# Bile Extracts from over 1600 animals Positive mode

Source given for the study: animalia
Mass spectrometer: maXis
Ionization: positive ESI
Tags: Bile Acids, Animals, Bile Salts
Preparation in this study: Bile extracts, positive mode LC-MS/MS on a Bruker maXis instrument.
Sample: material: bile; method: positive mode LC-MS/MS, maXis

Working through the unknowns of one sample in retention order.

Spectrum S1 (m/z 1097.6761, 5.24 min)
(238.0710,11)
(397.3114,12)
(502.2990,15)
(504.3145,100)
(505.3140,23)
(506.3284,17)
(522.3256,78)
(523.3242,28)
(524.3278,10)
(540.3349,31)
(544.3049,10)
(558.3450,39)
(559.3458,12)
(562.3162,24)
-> Ion formula probably C52H104N2NaO16P2+. This ion alone may not settle the call. Much of the strong signal is not assigned to this ion.

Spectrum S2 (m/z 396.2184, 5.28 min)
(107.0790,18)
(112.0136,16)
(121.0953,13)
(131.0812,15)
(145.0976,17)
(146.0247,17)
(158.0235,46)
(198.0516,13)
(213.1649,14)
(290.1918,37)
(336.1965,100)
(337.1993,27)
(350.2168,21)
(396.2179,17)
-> Precursor loses C2H4O2 to 336.1965.

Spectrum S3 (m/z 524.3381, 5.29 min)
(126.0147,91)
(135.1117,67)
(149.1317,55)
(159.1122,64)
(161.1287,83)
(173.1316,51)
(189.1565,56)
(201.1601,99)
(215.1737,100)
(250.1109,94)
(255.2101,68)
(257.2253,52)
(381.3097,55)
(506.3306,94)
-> The ion is C29H50NO5S+.

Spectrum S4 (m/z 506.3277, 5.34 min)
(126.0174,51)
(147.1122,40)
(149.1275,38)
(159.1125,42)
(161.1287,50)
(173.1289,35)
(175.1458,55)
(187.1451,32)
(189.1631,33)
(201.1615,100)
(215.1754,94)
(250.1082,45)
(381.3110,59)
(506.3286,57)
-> Ion C29H48NO4S+, likely [M+H-2H2O]+ of C29H51NO6S; structure open. Much of the strong signal is not assigned to this ion.

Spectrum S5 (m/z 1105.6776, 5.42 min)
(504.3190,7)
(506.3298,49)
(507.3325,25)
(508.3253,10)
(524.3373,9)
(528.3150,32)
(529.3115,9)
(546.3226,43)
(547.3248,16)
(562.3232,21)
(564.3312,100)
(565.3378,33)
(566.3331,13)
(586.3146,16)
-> Ion formula probably C58H102N2NaO12S2+. Much of the strong signal is not assigned to this ion.

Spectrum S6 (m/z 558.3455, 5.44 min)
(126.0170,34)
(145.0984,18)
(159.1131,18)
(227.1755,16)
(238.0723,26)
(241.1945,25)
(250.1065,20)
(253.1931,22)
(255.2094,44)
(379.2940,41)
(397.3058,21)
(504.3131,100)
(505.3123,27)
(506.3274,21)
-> [M+H]+ of C29H51NO7S; a weak lead is CC(CCCC(C)C1CCC2C3C(O)CC4CC(O)CCC4(C)C3CC(O)C12C)C(=O)NCCS(=O)(=O)O or something close to it. Estimated probability 0.52.
Annotated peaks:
  126.0170 C5H4NO3+
  241.1945 C18H25+
  250.1065 C13H16NO4+
  253.1931 C19H25+
  255.2094 C19H27+
  397.3058 C27H41O2+
  504.3131 C29H46NO4S+ (loss of 3 H2O)
Candidates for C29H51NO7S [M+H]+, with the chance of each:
  CC(CCC(O)C(C)C1CCC2C3CCC4CC(O)CCC4(C)C3CC(O)C12C)C(=O)NCCS(=O)(=O)O (in silico), p=0.06
  CC(CCC(O)C(C)C1CCC2C3C(O)CC4CC(O)CCC4(C)C3CCC12C)C(=O)NCCS(=O)(=O)O (in silico), p=0.04
  CC(CCCC(C)C1CCC2C3C(O)CC4CC(O)CCC4(C)C3CC(O)C12C)C(=O)NCCS(=O)(=O)O, p=0.03
  not listed, p=0.87

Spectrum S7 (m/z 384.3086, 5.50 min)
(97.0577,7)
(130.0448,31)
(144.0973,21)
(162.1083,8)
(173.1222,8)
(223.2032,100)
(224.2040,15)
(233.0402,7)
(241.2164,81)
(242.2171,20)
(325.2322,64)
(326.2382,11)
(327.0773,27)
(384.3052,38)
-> The ion is C22H42NO4+.

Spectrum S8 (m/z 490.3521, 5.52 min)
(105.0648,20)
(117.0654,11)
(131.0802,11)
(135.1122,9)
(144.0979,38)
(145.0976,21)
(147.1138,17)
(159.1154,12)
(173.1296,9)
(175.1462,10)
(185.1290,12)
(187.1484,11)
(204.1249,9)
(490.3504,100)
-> Fragments with one fitting formula: 131.0802 C5H11N2O2+, 105.0648 C3H9N2O2+.

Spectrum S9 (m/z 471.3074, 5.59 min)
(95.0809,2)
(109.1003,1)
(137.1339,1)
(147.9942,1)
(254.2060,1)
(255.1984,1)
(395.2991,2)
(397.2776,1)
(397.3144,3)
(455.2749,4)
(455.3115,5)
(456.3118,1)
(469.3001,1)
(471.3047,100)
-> The ion is C27H44NaO5+. This scan alone may not settle the call.

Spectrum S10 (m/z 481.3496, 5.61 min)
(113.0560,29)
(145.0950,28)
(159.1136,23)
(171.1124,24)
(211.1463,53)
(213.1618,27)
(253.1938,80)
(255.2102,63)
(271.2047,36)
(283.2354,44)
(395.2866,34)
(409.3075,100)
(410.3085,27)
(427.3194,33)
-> Ion formula probably C28H49O6+. This ion alone may not settle the call. Much of the strong signal is not assigned to this ion.

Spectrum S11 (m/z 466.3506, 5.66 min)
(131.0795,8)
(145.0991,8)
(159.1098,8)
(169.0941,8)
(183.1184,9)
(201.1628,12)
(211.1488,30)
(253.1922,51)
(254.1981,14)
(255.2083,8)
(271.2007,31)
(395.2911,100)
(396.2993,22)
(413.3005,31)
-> Ion C27H48NO5+, likely [M+NH4]+ of C27H44O5; structure open. Likely class: Steroids and steroid derivatives. Estimated probability 0.74.
Annotated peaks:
  201.1628 C15H21+
  211.1488 C16H19+
  253.1922 C19H25+
  255.2083 C19H27+
  395.2911 C27H39O2+ (loss of H9NO3)
  413.3005 C27H41O3+ (loss of 2 H2O + NH3)

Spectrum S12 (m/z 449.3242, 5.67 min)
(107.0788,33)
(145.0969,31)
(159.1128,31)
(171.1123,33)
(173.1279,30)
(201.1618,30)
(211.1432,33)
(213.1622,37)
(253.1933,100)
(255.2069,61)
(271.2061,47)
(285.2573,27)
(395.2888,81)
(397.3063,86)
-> The ion is C27H45O5+. This scan alone may not settle the call. Much of the strong signal is not assigned to this ion.

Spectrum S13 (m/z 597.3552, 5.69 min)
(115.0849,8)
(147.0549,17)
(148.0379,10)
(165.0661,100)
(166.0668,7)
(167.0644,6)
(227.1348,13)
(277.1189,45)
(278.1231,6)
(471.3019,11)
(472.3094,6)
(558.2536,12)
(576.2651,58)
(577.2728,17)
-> Ion formula probably C29H54N2NaO7S+. This ion alone may not settle the call. Estimated probability 0.64.
Annotated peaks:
  115.0849 C5H11N2O+
  147.0549 C8H7N2O+
  227.1348 C9H20N2NaO3+

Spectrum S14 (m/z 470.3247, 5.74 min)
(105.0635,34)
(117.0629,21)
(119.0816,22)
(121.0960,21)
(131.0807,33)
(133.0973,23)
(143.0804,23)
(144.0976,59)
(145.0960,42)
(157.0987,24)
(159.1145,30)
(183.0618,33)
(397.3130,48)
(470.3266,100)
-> Fragments with one fitting formula: 145.0960 C6H13N2O2+, 121.0960 C4H13N2O2+.

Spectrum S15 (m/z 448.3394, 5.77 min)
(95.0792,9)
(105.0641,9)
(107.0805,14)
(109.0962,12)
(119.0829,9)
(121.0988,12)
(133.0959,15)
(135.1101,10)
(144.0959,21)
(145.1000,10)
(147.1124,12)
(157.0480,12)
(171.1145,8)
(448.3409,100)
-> Ion formula probably C27H46NO4+.

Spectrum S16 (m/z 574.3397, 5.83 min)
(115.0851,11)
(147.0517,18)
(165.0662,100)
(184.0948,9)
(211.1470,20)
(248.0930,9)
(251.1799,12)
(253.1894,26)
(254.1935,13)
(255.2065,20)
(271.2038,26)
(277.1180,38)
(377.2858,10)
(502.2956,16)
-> The ion is C29H52NO8S+. This scan alone may not settle the call.

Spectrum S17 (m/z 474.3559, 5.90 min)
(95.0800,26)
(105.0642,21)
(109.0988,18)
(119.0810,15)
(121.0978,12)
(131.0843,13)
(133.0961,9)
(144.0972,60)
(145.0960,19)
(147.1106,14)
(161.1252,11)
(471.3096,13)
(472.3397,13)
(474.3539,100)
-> Ion formula probably C29H48NO4+. This scan alone may not settle the call. Much of the strong signal is not assigned to this ion.

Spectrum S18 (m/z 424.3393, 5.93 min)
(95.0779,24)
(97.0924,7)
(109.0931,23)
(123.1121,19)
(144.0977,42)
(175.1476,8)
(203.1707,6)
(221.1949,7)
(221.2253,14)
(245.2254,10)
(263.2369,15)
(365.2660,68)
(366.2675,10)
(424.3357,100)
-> Precursor loses C3H9N to 365.2660.

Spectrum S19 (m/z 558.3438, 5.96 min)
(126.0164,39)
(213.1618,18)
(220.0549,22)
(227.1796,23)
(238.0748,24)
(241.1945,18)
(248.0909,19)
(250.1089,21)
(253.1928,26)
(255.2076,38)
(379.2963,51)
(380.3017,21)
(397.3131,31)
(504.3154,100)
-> [M+H]+ of C29H51NO7S; a weak lead is CC(CCCC(C)C1CCC2C3C(O)CC4CC(O)CCC4(C)C3CC(O)C12C)C(=O)NCCS(=O)(=O)O or something close to it. Likely class: Steroids and steroid derivatives. Estimated probability 0.51.
Annotated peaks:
  213.1618 C16H21+
  227.1796 C17H23+
  238.0748 C8H16NO5S+
  241.1945 C18H25+
  248.0909 C13H14NO4+
  253.1928 C19H25+
  379.2963 C27H39O+
  504.3154 C29H46NO4S+ (loss of 3 H2O)
Candidates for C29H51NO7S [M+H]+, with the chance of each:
  CC(CCC(O)C(C)C1CCC2C3CCC4CC(O)CCC4(C)C3CC(O)C12C)C(=O)NCCS(=O)(=O)O (in silico), p=0.06
  CC(CCC(O)C(C)C1CCC2C3C(O)CC4CC(O)CCC4(C)C3CCC12C)C(=O)NCCS(=O)(=O)O (in silico), p=0.04
  CC(CCCC(C)C1CCC2C3C(O)CC4CC(O)CCC4(C)C3CC(O)C12C)C(=O)NCCS(=O)(=O)O, p=0.03
  not listed, p=0.87

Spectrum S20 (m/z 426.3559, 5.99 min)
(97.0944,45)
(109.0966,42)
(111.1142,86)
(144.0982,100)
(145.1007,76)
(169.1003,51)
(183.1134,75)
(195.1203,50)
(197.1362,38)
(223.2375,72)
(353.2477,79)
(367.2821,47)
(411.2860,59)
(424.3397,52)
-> Precursor loses C3H9N to 367.2821.

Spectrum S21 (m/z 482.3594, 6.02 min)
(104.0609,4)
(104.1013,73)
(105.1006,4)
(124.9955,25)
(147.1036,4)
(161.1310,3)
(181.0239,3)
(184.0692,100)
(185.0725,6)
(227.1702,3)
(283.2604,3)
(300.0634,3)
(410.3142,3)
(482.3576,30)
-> The ion is C24H53NO6P+. This scan alone may not settle the call. Much of the strong signal is not assigned to this ion.

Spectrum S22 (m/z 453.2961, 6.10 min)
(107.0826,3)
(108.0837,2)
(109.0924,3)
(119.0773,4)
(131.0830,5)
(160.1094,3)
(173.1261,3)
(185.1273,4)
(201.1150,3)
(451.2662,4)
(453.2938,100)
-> The ion is C27H42NaO4+. This ion alone may not settle the call.

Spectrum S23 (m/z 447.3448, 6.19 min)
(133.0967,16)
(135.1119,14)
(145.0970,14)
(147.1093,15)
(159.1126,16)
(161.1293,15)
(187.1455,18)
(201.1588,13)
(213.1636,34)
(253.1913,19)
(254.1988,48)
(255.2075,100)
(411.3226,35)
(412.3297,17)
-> The ion is C28H47O4+. Much of the strong signal is not assigned to this ion.

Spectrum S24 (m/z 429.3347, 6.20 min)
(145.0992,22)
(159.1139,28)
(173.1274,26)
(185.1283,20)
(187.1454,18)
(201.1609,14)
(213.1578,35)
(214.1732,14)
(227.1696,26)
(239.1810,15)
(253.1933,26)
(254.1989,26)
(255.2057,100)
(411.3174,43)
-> The ion is C28H45O3+. Much of the strong signal is not assigned to this ion.

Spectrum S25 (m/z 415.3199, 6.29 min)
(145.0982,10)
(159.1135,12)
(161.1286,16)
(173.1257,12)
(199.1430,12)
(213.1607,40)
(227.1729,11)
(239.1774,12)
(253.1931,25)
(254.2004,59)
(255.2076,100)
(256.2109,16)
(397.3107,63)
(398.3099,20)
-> The ion is C27H43O3+. Much of the strong signal is not assigned to this ion.

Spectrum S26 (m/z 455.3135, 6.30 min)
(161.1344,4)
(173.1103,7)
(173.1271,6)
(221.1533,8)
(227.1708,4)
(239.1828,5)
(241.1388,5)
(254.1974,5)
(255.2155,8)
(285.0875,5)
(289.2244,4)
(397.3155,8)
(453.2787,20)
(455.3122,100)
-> The ion is C29H43O4+. This scan alone may not settle the call.

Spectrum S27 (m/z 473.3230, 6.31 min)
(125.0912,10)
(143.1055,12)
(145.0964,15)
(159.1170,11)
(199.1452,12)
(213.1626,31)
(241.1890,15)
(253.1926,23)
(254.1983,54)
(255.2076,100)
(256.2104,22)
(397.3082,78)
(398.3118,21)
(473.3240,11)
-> [M+Na]+ of C27H46O5; probably trihydroxycholestanoic acid, CC(CCCC(C)C1CCC2C3C(O)CC4CC(O)CCC4(C)C3CC(O)C12C)C(=O)O or a near isomer. Likely class: Steroids and steroid derivatives. Estimated probability 0.74.
Annotated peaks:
  143.1055 C8H15O2+
  159.1170 C12H15+
  473.3240 precursor
Candidates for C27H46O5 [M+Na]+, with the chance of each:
  trihydroxycholestanoic acid, CC(CCCC(C)C1CCC2C3C(O)CC4CC(O)CCC4(C)C3CC(O)C12C)C(=O)O, p=0.24
  CC(CCCC(C)C1C(O)CC2C3C(O)CC4CC(O)CCC4(C)C3CCC21C)C(=O)O, p=0.12
  not listed, p=0.64

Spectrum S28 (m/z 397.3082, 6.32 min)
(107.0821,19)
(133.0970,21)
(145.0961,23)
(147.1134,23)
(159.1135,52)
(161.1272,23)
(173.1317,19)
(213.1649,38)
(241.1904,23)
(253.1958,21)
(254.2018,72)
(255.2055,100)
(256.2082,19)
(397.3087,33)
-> Ion formula probably C27H41O2+. Much of the strong signal is not assigned to this ion.

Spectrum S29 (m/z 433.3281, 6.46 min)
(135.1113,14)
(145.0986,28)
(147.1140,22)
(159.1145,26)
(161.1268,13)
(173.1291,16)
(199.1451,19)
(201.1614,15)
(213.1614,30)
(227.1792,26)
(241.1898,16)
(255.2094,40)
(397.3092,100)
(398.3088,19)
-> The ion is C27H45O4+. This scan alone may not settle the call. Much of the strong signal is not assigned to this ion.
